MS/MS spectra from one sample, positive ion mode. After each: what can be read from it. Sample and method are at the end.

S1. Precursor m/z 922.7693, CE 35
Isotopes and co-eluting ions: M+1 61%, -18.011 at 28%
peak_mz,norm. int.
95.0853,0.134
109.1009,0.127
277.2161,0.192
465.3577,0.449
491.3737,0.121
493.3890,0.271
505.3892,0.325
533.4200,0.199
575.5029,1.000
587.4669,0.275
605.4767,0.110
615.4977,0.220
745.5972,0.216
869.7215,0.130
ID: Best ion formula, uncertain: C55H104NO9+. The call may need more than this one scan. RT = 8.7 min

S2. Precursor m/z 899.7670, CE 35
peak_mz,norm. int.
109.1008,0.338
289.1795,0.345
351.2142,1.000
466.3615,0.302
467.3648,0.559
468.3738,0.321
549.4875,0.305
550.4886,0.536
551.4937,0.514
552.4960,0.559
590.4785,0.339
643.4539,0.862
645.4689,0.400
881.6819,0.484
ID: By mass alone: 109.1008 C8H13+. The spectrum may be mixed. RT = 8.7 min

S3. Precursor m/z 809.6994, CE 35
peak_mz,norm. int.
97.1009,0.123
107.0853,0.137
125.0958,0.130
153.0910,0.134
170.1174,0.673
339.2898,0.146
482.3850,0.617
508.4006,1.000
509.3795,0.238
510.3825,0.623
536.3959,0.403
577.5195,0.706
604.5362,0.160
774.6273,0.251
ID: By mass alone: 170.1174 C9H16NO2+, 153.0910 C9H13O2+, 107.0853 C8H11+. The spectrum may be mixed. RT = 8.7 min

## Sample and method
Organism or sample type: Homo sapiens
Acquired on: Obitrap ID-X Tribrid
Run details: method: reversed-phase C18, positive ESI, lipidomics; clinical group: deceased body donor; decomposition stage: Fresh; material: tibial bone; time: 2-10 days (fresh, pre-placement)
Study: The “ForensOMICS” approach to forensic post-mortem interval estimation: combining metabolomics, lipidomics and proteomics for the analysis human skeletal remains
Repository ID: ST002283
